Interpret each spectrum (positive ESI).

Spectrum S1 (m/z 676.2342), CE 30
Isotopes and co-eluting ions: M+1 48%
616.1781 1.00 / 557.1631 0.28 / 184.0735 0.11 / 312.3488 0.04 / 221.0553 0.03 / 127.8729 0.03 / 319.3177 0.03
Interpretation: Tentative formulas, best first: C31H38N3O14+ (score 0.28, explains 79%). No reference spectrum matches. Elutes at 117 s.

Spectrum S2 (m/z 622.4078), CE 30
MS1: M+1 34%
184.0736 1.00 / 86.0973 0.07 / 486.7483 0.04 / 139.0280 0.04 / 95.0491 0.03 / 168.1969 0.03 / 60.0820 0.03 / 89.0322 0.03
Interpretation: Probably PC 23:1;O, C31H60NO9P, as [M+H]+. Elutes at 92 s.

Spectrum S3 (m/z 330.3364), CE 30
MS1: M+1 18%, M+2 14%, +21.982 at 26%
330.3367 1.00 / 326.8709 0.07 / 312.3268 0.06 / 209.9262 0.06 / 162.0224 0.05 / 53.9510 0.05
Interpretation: Neutral losses: H2O to 312.3268. Ion formula probably C20H44NO2+. Elutes at 108 s.

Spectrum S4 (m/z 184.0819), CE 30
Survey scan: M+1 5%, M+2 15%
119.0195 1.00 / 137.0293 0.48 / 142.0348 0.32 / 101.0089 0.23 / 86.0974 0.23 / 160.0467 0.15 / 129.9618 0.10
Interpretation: Probably not a sample metabolite as such: magnesium adduct ion, MgC7H14NO3+. Elutes at 117 s.

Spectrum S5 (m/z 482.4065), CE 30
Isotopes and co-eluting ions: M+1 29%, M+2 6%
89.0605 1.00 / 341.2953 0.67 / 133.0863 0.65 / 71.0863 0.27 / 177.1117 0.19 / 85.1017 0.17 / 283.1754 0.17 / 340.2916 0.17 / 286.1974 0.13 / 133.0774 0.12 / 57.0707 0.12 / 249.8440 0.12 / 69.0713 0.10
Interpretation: [M+NH4]+ of C25H52O7; a weak lead is CCCCCCCCCCCCCOCCOCCOCCOCCOCCOCCO or something close to it. Elutes at 90 s.
Candidates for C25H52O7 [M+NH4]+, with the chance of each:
CCCCCCCCCCCCCOCCOCCOCCOCCOCCOCCO: 0.27
CCCCCCCCCCCC(C)OCCOCCOCCOCCOCCOCCO (in silico): 0.07
other: 0.66

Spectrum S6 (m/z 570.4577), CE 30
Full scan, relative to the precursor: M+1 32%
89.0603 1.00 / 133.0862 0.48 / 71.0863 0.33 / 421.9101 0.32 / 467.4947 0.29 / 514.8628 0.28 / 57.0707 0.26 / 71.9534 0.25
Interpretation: Ion formula probably C29H64NO9+. Elutes at 107 s.

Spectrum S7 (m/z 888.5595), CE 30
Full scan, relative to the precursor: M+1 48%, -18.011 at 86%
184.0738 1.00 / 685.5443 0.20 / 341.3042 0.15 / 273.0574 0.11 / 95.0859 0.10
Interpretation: Ion formula probably C46H83NO13P+. Elutes at 112 s.

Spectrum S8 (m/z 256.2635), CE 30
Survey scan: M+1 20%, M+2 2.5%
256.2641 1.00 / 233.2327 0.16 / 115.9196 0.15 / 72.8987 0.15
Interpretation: Ion formula probably C16H34NO+. Elutes at 101 s.

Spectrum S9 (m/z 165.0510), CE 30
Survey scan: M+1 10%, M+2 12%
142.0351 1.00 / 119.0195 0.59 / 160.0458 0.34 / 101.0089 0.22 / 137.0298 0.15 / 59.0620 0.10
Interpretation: Probably not a sample metabolite as such: magnesium adduct ion, MgC6H9N2O2+. Elutes at 92 s.

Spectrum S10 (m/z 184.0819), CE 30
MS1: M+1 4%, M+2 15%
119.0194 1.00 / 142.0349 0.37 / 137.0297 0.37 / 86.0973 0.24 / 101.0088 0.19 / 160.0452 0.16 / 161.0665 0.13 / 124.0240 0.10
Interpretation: Probably not a sample metabolite as such: magnesium adduct ion, MgC7H14NO3+. Elutes at 99 s.

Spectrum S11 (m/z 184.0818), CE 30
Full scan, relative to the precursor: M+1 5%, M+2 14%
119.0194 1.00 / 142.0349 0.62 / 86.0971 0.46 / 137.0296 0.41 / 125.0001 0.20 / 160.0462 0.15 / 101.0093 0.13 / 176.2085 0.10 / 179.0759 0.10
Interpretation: Neutral losses: C3H6 to 142.0349. No confident formula. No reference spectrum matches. Elutes at 108 s.

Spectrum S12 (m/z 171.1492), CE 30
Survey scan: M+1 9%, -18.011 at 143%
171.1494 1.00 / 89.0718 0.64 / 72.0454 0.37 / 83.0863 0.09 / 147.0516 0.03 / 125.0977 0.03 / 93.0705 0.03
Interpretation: Assigned ions: 89.0718 C3H9N2O+, 83.0863 C6H11+, 72.0454 C3H6NO+. C9H19N2O+; most likely C9H18N2O as [M+H]+. No structure assigned. Elutes at 92 s.
Candidates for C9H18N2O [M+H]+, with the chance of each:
3-Cyclohexyl-1,1-dimethylurea, CN(C)C(=O)NC1CCCCC1: 0.28
other: 0.72

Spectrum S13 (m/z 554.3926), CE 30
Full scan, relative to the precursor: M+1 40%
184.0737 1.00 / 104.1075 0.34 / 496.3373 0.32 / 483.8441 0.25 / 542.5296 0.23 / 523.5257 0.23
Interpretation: Ion formula probably C26H57N3O7P+. This scan alone may not settle the call. Elutes at 90 s.

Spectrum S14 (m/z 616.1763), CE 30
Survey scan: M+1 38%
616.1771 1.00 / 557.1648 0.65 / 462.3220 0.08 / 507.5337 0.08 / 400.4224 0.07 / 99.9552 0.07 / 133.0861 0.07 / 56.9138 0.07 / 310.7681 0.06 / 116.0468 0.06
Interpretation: Tentative formulas, best first: C28H30N3O13+ (score 0.10, explains 45%). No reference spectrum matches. Elutes at 95 s.

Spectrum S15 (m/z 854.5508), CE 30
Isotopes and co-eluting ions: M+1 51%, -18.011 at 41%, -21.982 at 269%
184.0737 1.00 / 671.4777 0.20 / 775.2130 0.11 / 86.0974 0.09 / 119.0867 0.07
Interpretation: Ion formula probably C44H82NNaO11P+. Another ion of the same compound would help confirm this. Elutes at 108 s.

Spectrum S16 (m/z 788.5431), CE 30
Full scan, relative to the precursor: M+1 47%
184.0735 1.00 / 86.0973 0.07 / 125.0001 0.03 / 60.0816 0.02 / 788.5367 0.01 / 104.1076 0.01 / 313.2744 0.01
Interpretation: Probably PS 36:2, C42H78NO10P, as [M+H]+. Elutes at 116 s.

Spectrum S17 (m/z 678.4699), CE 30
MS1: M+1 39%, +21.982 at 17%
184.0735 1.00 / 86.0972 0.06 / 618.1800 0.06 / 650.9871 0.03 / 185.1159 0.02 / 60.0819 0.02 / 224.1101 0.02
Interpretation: Main product ions: 184.0735 C5H15NO4P+, 86.0972 C5H12N+. Ion formula probably C35H69NO9P+. Elutes at 107 s.

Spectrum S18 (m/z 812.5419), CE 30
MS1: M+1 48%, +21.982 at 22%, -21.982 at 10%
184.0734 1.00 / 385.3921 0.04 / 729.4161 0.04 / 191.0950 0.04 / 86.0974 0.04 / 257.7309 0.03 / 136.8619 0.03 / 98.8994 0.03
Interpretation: Ion formula probably C42H80NNaO10P+. Another ion of the same compound would help confirm this. Elutes at 106 s.

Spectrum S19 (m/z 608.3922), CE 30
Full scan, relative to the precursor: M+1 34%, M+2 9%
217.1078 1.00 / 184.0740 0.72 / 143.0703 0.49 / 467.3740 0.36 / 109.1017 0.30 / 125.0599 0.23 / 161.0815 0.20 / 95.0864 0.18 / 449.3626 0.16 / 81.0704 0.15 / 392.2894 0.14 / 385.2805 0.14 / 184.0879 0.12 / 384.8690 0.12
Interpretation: Neutral losses: C2H8NO4P to 467.3740. Assigned ions: 217.1078 C10H17O5+, 184.0740 C5H15NO4P+. Ion formula probably C30H59NO9P+. Class: Glycerophospholipids. Elutes at 102 s.

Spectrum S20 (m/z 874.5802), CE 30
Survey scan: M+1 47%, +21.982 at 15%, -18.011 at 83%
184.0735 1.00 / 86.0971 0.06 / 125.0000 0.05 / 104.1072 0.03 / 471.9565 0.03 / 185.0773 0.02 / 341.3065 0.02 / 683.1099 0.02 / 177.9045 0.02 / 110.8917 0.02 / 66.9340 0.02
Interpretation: [M+H]+ of C46H84NO12P; a weak lead is CCCCCCCCC=CCCCCCCCC(=O)OCC(COP(=O)([O-])OCC[N+](C)(C)C)OC(=O)CCCCC(=O)CC1C(O)CC(O)C1C=CC(O)CCCCC or something close to it. Elutes at 118 s.

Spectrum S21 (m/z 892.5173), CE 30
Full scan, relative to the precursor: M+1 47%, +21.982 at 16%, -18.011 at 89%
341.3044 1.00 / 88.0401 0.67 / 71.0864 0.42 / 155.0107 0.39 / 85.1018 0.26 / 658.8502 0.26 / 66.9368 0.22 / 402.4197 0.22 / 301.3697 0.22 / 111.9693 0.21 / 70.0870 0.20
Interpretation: Low-mass fragments fit 88.0401 C3H6NO2+, 85.1018 C6H13+, 71.0864 C5H11+. No confident formula. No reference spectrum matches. Elutes at 100 s.

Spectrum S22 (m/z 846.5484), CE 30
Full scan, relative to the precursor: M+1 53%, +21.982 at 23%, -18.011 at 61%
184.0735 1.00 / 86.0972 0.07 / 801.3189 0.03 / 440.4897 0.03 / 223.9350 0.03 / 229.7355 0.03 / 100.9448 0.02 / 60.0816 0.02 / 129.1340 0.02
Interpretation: Ion formula probably C44H81NO12P+. Elutes at 104 s.

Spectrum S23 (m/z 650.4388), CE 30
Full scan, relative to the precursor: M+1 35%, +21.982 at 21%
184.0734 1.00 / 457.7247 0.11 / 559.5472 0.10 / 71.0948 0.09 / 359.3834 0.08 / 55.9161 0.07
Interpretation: A weak lead: PC 25:1;O, C33H64NO9P, [M+H]+. Elutes at 107 s.

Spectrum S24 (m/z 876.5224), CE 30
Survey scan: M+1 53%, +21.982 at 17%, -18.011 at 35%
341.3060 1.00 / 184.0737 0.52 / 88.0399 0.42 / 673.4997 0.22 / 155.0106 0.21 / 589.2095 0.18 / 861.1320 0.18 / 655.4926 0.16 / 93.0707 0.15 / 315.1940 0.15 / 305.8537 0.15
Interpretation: Low-mass fragments fit 93.0707 C7H9+, 88.0399 C3H6NO2+. No confident formula. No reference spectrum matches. Elutes at 102 s.

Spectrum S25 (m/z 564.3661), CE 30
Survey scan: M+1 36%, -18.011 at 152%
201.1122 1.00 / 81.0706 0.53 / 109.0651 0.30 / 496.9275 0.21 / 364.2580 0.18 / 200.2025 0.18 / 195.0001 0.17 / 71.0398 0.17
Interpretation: Ion formula probably C26H56NNaO8P+. Another ion of the same compound would help confirm this. Elutes at 103 s.

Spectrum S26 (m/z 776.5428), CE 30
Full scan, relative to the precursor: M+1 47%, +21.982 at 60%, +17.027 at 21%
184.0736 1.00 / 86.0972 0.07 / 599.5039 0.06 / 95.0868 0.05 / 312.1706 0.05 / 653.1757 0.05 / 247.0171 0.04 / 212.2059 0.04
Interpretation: A weak lead: PS 35:1, C41H78NO10P, [M+H]+. Elutes at 117 s.

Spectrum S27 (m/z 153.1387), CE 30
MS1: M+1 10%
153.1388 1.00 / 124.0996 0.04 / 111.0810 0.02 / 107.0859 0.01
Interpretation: Ion formula probably C9H17N2+. Elutes at 116 s.

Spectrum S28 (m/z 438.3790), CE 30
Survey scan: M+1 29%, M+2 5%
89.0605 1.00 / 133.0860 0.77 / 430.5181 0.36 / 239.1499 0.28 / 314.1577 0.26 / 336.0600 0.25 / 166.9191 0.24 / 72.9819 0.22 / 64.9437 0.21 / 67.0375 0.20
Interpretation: C23H52NO6+; most likely C23H48O6 as [M+NH4]+. No structure assigned. This scan alone may not settle the call. Elutes at 117 s.
Candidates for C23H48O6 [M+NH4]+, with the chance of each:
2-[2-[2-[2-(2-tridecoxyethoxy)ethoxy]ethoxy]ethoxy]ethanol, CCCCCCCCCCCCCOCCOCCOCCOCCOCCO: 0.30
other: 0.70

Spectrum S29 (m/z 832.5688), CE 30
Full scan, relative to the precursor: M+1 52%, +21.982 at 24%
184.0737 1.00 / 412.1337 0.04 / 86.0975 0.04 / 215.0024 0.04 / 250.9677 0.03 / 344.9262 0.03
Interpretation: C44H83NO11P+; most likely C44H82NO11P as [M+H]+. No structure assigned. Elutes at 92 s.
Candidates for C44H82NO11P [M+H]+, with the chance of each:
p-isopgf2-pc, CCCCCCCCCCCCCCCC(=O)OCC(COP(=O)([O-])OCC[N+](C)(C)C)OC(=O)CCCC=CCC1C(O)CC(O)C1C=CC(O)CCCCC: 0.30
CCC=CCC(O)C=CC1OC(O)CC(O)C1CC=CCCCC(=O)OC(COCCCCCCCCCCCCCCCC)COP(=O)([O-])OCC[N+](C)(C)C: 0.04
CCCCCCCCCCCCCCCCOCC(COP(=O)([O-])OCC[N+](C)(C)C)OC(=O)CCCC=CCC1C2CC(OO2)C1C=CC(CCCCC)OO: 0.04
other: 0.62

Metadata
Species: Homo sapiens
Mass spectrometer: Thermo Q Exactive Orbitrap
Study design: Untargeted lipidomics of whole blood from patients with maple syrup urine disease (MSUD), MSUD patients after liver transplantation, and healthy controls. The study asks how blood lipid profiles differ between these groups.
Clinical group: healthy control
Method: reversed-phase C18, positive mode
Extract: methanol
Material: whole blood
Sample: sample source: Whole blood
Title: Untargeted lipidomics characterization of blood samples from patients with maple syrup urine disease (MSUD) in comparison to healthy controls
